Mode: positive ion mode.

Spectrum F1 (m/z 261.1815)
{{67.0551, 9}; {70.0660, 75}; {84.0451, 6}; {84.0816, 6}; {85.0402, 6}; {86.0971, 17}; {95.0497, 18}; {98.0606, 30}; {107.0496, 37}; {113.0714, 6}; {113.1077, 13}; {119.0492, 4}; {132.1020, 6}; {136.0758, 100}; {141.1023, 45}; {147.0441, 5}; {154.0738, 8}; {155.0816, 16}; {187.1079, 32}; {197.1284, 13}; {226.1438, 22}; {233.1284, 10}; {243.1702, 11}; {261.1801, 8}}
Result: Likely formula C12H24N2O4 ([M+H]+, ion C12H25N2O4+). Estimated probability 0.81. Retention 64 s.
Fragment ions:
  67.0551 = C5H7+
  70.0660 = C4H8N+
  84.0451 = C4H6NO+
  84.0816 = C5H10N+
  85.0402 = C3H5N2O+
  86.0971 = C5H12N+
  95.0497 = C6H7O+
  98.0606 = C5H8NO+
  107.0496 = C7H7O+
  113.0714 = C5H9N2O+
  113.1077 = C6H13N2+
  119.0492 = C8H7O+
  132.1020 = C6H14NO2+
  136.0758 = C8H10NO+
  141.1023 = C7H13N2O+
  187.1079 = C8H15N2O3+
  197.1284 = C10H17N2O2+
  226.1438 = C12H20NO3+
  243.1702 = C12H23N2O3+
  261.1801 = C12H25N2O4+ (precursor)

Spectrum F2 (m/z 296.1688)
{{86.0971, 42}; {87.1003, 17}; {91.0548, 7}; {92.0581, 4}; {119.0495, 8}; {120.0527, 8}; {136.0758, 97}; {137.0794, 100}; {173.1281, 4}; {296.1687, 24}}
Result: The ion is C15H23N2O4+. What was isolated is the M+1 isotope of that ion. Estimated probability 0.98. Retention 70 s.

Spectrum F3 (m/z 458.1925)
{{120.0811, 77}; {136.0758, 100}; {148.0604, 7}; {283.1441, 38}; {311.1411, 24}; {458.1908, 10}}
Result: Likely Phe-Tyr-Glu, NC(Cc1ccccc1)C(=O)NC(Cc1ccc(O)cc1)C(=O)NC(CCC(=O)O)C(=O)O or a close isomer (C23H27N3O7, [M+H]+). Class: Polypeptides. Estimated probability 0.71. Retention 66 s.
Fragment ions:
  120.0811 = C8H10N+
  136.0758 = C8H10NO+
  148.0604 = C5H10NO4+
  283.1441 = C17H19N2O2+
  458.1908 = C23H28N3O7+ (precursor)
Chance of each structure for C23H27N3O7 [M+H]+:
  Phe-Tyr-Glu, NC(Cc1ccccc1)C(=O)NC(Cc1ccc(O)cc1)C(=O)NC(CCC(=O)O)C(=O)O: 0.71
  none of these: 0.29

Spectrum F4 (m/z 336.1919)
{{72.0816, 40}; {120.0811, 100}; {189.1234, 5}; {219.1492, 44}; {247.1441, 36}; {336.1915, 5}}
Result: Tentatively Phe-Ala-Val, CC(NC(=O)C(N)Cc1ccccc1)C(=O)NC(C(=O)O)C(C)C or a related isomer (C17H25N3O4, [M+H]+). Estimated probability 0.51. Retention 67 s.
Fragment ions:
  72.0816 = C4H10N+
  120.0811 = C8H10N+
  189.1234 = C8H17N2O3+
  219.1492 = C13H19N2O+
  247.1441 = C14H19N2O2+
  336.1915 = C17H26N3O4+ (precursor)
Chance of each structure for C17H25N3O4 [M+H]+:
  Phe-Val-Ala, CC(NC(=O)C(NC(=O)C(N)Cc1ccccc1)C(C)C)C(=O)O: 0.30
  Phe-Ala-Val, CC(NC(=O)C(N)Cc1ccccc1)C(=O)NC(C(=O)O)C(C)C: 0.19
  COC(=O)CNC(=O)C(NC(=O)C(N)Cc1ccccc1)C(C)C (in silico): 0.04
  Val-Phe-Ala, CC(NC(=O)C(Cc1ccccc1)NC(=O)C(N)C(C)C)C(=O)O: 0.03
  none of these: 0.44

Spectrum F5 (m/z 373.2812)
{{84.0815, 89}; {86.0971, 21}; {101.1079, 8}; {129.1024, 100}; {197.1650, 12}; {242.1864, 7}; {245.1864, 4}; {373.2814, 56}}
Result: Tentatively Leu-Lys-Leu, CC(C)CC(N)C(=O)NC(CCCCN)C(=O)NC(CC(C)C)C(=O)O or a related isomer (C18H36N4O4, [M+H]+). Estimated probability 0.53. Retention 62 s.
Fragment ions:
  84.0815 = C5H10N+
  86.0971 = C5H12N+
  101.1079 = C5H13N2+
  129.1024 = C6H13N2O+
  197.1650 = C11H21N2O+
  242.1864 = C12H24N3O2+
  245.1864 = C12H25N2O3+
  373.2814 = C18H37N4O4+ (precursor)

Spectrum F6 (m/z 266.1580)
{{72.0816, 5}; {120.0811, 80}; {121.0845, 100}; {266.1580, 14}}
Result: The ion is C14H21N2O3+. What was isolated is the M+1 isotope of that ion. Retention 65 s.

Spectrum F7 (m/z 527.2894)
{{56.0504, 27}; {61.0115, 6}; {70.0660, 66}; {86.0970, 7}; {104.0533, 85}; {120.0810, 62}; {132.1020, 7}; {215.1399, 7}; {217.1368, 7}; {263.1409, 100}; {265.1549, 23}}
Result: Small ions: 132.1020 C6H14NO2+, 120.0810 C8H10N+, 86.0970 C5H12N+. Possible markers: 120.0810 (phenylalanine immonium). No formula scored well. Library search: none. Retention 66 s.

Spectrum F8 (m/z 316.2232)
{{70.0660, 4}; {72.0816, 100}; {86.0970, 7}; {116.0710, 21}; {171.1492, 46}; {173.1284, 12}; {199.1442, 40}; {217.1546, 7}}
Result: Likely CC(C)C(N)C(=O)NC(C(=O)NC(C(=O)O)C(C)C)C(C)C or a close isomer (C15H29N3O4, [M+H]+). Class: Polypeptides. Estimated probability 0.71. Retention 70 s.
Fragment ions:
  70.0660 = C4H8N+
  72.0816 = C4H10N+
  86.0970 = C5H12N+
  116.0710 = C5H10NO2+
  171.1492 = C9H19N2O+
  173.1284 = C8H17N2O2+
  199.1442 = C10H19N2O2+
  217.1546 = C10H21N2O3+
Chance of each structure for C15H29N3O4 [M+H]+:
  CC(C)C(N)C(=O)NC(C(=O)NC(C(=O)O)C(C)C)C(C)C: 0.71
  none of these: 0.29

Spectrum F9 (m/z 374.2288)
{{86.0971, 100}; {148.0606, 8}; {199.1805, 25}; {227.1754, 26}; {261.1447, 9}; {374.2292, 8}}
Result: Tentatively Ile-Ile-Glu, CCC(C)C(N)C(=O)NC(C(=O)NC(CCC(=O)O)C(=O)O)C(C)CC or a related isomer (C17H31N3O6, [M+H]+). Estimated probability 0.51. Retention 63 s.
Fragment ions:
  86.0971 = C5H12N+
  148.0606 = C5H10NO4+
  199.1805 = C11H23N2O+
  227.1754 = C12H23N2O2+
  261.1447 = C11H21N2O5+
  374.2292 = C17H32N3O6+ (precursor)
Chance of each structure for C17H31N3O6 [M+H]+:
  Ile-Ile-Glu, CCC(C)C(N)C(=O)NC(C(=O)NC(CCC(=O)O)C(=O)O)C(C)CC: 0.16
  Leu-Leu-Glu, CC(C)CC(N)C(=O)NC(CC(C)C)C(=O)NC(CCC(=O)O)C(=O)O: 0.10
  Ile-Leu-Glu, CCC(C)C(N)C(=O)NC(CC(C)C)C(=O)NC(CCC(=O)O)C(=O)O: 0.07
  Leu-Ile-Glu, CCC(C)C(NC(=O)C(N)CC(C)C)C(=O)NC(CCC(=O)O)C(=O)O: 0.05
  none of these: 0.62

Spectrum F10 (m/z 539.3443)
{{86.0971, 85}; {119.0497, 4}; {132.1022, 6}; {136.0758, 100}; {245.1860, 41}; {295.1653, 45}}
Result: Small ions: 136.0758 C8H10NO+, 132.1022 C6H14NO2+. Possible markers: 136.0758 (tyrosine immonium). No formula scored well. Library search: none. Retention 68 s.

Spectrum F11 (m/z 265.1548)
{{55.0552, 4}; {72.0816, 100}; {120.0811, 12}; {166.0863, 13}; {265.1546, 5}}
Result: Likely Valylphenylalanine, CC(C)C(N)C(=O)NC(Cc1ccccc1)C(=O)O or a close isomer (C14H20N2O3, [M+H]+). Class: Carboxylic acids and derivatives. Estimated probability 0.77. Retention 71 s.
Fragment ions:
  55.0552 = C4H7+
  72.0816 = C4H10N+
  120.0811 = C8H10N+
  166.0863 = C9H12NO2+
  265.1546 = C14H21N2O3+ (precursor)
Chance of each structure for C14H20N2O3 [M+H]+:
  Valylphenylalanine, CC(C)C(N)C(=O)NC(Cc1ccccc1)C(=O)O: 0.77
  none of these: 0.23

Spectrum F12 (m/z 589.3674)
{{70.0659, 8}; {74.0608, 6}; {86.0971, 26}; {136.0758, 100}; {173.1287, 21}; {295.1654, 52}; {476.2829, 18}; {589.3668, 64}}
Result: Likely formula C25H48N8O8 ([M+H]+, ion C25H49N8O8+). A better scan would help confirm this. Estimated probability 0.88. Retention 70 s.
Fragment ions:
  70.0659 = C4H8N+
  74.0608 = C3H8NO+
  86.0971 = C5H12N+
  136.0758 = C8H10NO+
  173.1287 = C8H17N2O2+
  295.1654 = C15H23N2O4+
  476.2829 = C19H38N7O7+
  589.3668 = C25H49N8O8+ (precursor)

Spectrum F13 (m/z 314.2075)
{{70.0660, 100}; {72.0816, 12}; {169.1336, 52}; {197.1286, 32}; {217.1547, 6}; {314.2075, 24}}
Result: Likely Pro-Val-Val, CC(C)C(NC(=O)C(NC(=O)C1CCCN1)C(C)C)C(=O)O or a close isomer (C15H27N3O4, [M+H]+). Estimated probability 0.75. Retention 63 s.
Fragment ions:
  70.0660 = C4H8N+
  72.0816 = C4H10N+
  169.1336 = C9H17N2O+
  197.1286 = C10H17N2O2+
  217.1547 = C10H21N2O3+
  314.2075 = C15H28N3O4+ (precursor)
Chance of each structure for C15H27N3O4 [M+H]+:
  Pro-Val-Val, CC(C)C(NC(=O)C(NC(=O)C1CCCN1)C(C)C)C(=O)O: 0.75
  none of these: 0.25

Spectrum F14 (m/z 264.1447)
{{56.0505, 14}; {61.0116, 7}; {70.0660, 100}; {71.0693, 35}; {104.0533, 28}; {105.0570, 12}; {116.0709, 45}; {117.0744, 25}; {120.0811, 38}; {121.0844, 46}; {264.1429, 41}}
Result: Small ions: 116.0709 C5H10NO2+. No formula scored well. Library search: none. Retention 67 s.

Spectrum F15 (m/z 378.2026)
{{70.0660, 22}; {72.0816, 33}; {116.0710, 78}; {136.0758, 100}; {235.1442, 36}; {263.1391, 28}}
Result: Tentatively Tyr-Val-Pro, CC(C)C(NC(=O)C(N)Cc1ccc(O)cc1)C(=O)N1CCCC1C(=O)O or a related isomer (C19H27N3O5, [M+H]+). Estimated probability 0.52. Retention 61 s.
Fragment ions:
  70.0660 = C4H8N+
  72.0816 = C4H10N+
  116.0710 = C5H10NO2+
  136.0758 = C8H10NO+
  235.1442 = C13H19N2O2+
  263.1391 = C14H19N2O3+
Chance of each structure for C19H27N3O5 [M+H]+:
  Val-Tyr-Pro, CC(C)C(N)C(=O)NC(Cc1ccc(O)cc1)C(=O)N1CCCC1C(=O)O: 0.27
  Tyr-Val-Pro, CC(C)C(NC(=O)C(N)Cc1ccc(O)cc1)C(=O)N1CCCC1C(=O)O: 0.20
  none of these: 0.53

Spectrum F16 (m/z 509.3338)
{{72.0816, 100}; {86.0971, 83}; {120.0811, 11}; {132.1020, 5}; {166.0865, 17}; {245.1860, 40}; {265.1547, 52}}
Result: Tentative composition C26H45N4O6+. Estimated probability 0.70. Retention 72 s.
Fragment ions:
  72.0816 = C4H10N+
  86.0971 = C5H12N+
  120.0811 = C8H10N+
  132.1020 = C6H14NO2+
  166.0865 = C9H12NO2+
  245.1860 = C12H25N2O3+
  265.1547 = C14H21N2O3+

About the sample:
Mass spectrometer: Q Exactive Focus
Preparation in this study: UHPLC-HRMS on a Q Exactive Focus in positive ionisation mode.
Run details: run type: medium control; method: UHPLC-HRMS Q Exactive Focus positive mode
Project: PA M1 PA14 dataset workshop material
Keywords: workshop, pseudomonas aeruginosa
